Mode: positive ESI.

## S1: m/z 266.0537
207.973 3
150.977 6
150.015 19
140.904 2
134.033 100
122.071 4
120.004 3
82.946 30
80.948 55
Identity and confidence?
Best ion formula, uncertain: C9H13KN3O4+. A better scan would help confirm this. RT 0.3 min.

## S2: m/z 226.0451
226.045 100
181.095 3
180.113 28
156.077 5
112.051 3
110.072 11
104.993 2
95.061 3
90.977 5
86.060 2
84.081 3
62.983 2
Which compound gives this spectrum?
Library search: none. No formula scored well. Small ions: 112.051 C4H6N3O+, 95.061 C5H7N2+. RT 0.3 min.

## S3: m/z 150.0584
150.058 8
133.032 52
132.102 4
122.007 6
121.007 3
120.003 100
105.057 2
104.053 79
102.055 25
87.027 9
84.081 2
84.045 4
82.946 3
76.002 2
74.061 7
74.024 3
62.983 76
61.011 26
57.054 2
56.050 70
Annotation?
Tentatively Methionine, CSCCC(N)C(=O)O (C5H11NO2S, [M+H]+). Class: Carboxylic acids and derivatives. RT 0.3 min.
Possible structures for C5H11NO2S [M+H]+ (probability): Methionine, CSCCC(N)C(=O)O: 0.65; none of these: 0.35
Peak formulas, by exact mass: 56.050 C3H6N+ (loss of C2H6O2S); 61.011 C2H5S+ (loss of C3H7NO2); 74.061 C3H8NO+ (loss of C2H4OS); 87.027 C4H7S+ (loss of CH5NO2); 102.055 C4H8NO2+ (loss of CH4S); 104.053 C4H10NS+ (loss of CH2O2); 133.032 C5H9O2S+ (loss of NH3); 150.058 precursor

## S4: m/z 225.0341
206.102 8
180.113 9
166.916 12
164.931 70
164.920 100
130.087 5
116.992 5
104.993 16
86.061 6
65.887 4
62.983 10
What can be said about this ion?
Reads as inorganic or metal-containing ion. RT 0.3 min.

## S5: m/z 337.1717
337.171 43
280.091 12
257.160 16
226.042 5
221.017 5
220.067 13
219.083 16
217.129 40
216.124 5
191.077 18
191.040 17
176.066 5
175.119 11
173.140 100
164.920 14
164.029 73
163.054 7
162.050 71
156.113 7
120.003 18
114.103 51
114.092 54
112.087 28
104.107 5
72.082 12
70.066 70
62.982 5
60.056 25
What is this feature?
C12H25N4O7+; most likely C12H24N4O7 as [M+H]+. No structure assigned. A better scan would help confirm this. RT 0.3 min.
Possible structures for C12H24N4O7 [M+H]+ (probability): N2-Fructopyranosylarginine, N=C(N)NCCCC(NCC1(O)OCC(O)C(O)C1O)C(=O)O: 0.09; NC(N)=NCCCC(NCC(=O)C(O)C(O)C(O)CO)C(=O)O: 0.05; NC(N)=NCCCC(NC1C(O)OC(CO)C(O)C1O)C(=O)O: 0.03; none of these: 0.83
Peak formulas, by exact mass: 70.066 C4H8N+; 72.082 C4H10N+; 104.107 C5H14NO+; 112.087 C5H10N3+; 114.092 C6H12NO+; 114.103 C5H12N3+; 156.113 C7H14N3O+ (loss of C5H11NO6); 173.140 C7H17N4O+ (loss of C5H8O6); 175.119 C6H15N4O2+ (loss of C6H10O5); 216.124 C10H18NO4+ (loss of C2H7N3O3); 217.129 C8H17N4O3+ (loss of C4H8O4); 337.171 precursor

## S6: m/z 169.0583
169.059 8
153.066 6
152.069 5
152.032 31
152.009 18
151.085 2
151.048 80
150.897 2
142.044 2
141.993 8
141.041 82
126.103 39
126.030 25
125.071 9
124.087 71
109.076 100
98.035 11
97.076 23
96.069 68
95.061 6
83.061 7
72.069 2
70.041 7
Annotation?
The ion is C5H10N2NaO3+. Class: Carboxylic acids and derivatives. RT 0.3 min.
Peak formulas, by exact mass: 83.061 C4H7N2+ (loss of CH3NaO3); 95.061 C5H7N2+ (loss of H3NaO3); 151.048 C5H8N2NaO2+ (loss of H2O); 152.032 C5H7NNaO3+ (loss of NH3); 169.059 precursor

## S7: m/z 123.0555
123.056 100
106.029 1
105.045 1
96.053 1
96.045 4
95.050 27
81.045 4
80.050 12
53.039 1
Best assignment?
C6H6N2O, seen as [M+H]+; assigned to Nicotinamide, NC(=O)c1cccnc1. RT 0.3 min.

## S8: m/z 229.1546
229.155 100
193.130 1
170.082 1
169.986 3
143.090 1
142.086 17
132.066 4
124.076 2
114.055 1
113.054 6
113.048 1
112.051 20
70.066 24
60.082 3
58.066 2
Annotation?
Likely Tmap, CC(C(=O)N1CCCC1C(=O)[O-])[N+](C)(C)C (C11H21N2O3, [M]+). RT 0.3 min.
Possible structures for C11H20N2O3 [M]+ (probability): Tmap, CC(C(=O)N1CCCC1C(=O)[O-])[N+](C)(C)C: 0.71; none of these: 0.29
Peak formulas, by exact mass: 58.066 C3H8N+ (loss of C8H13NO3); 60.082 C3H10N+ protonated trimethylamine; 70.066 C4H8N+ pyrrolinium (proline/pyrrolidine immonium); 124.076 C7H10NO+ (loss of C4H11NO2); 132.066 C5H10NO3+ (loss of C6H11N); 142.086 C7H12NO2+ (loss of C4H9NO); 170.082 C8H12NO3+ (loss of C3H9N); 229.155 precursor

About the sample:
Organism: Rattus norvegicus
Acquired on: Q Exactive
Preparation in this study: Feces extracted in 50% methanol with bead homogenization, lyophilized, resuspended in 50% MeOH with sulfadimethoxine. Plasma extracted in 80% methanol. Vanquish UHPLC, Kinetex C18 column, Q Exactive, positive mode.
Treatment: control diet
Strain: Sprague Dawley
Time: time point 4
Latitude and longitude as deposited: 42.06 N, 87.67 W
Sleep: sleep deprivation
Material: blood plasma
Method: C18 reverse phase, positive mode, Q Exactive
Extract: methanol-water methanol-water (4:1)
Title: ONR Primary - Stool and Plasma
Accession: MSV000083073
